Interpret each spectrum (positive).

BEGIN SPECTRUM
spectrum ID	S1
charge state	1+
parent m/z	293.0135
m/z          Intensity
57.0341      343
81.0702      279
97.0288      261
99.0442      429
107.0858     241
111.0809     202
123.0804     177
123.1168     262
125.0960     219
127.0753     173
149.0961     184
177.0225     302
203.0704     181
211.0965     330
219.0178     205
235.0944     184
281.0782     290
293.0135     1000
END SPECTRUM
Composition C9H10N4NaO2S2+; not identified further. This ion alone may not settle the call. Retention time: 132 s.

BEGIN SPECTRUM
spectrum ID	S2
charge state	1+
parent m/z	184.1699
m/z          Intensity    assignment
57.0704      74           C4H9+ (C7H13NO lost)
62.0606      665          C2H8NO+ (C9H14 lost)
67.0546      77           C5H7+ (C6H15NO lost)
81.0702      635          C6H9+ (C5H13NO lost)
84.9599      185
93.0700      52           C7H9+ (C4H13NO lost)
95.0493      66           C6H7O+ (C5H15N lost)
95.0856      214          C7H11+ (C4H11NO lost)
97.0649      60           C6H9O+ (C5H13N lost)
99.0442      83
107.0493     67
121.1013     75
123.0807     111
123.1170     1000         C9H15+ (C2H7NO lost)
125.0599     108
137.0963     55
165.0913     92
184.1700     66           precursor
END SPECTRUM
Ion formula probably C11H22NO+. Confidence 0.63. Retention time: 132 s.

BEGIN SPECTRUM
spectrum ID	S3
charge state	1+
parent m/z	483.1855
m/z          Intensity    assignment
87.0442      75           C4H7O2+
89.0598      23           C4H9O2+
137.0599     185          C8H9O2+
138.0630     57
298.1136     33
316.1270     22           C16H21NaO5+•
483.1847     1000         precursor
END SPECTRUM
Ion C21H32NaO11+, likely [M+Na]+ of C21H32O11; structure open. This scan alone may not settle the call. Confidence 0.82. Retention time: 132 s.

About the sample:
Species: Homo sapiens
MS platform: Q Exactive
Method: C18 positive ESI, Q Exactive
Clinical group: healthy
Material: vagina
Extract: ethanol-water (9:1)
Dataset: Amerindians UrbanizationGradient
Repository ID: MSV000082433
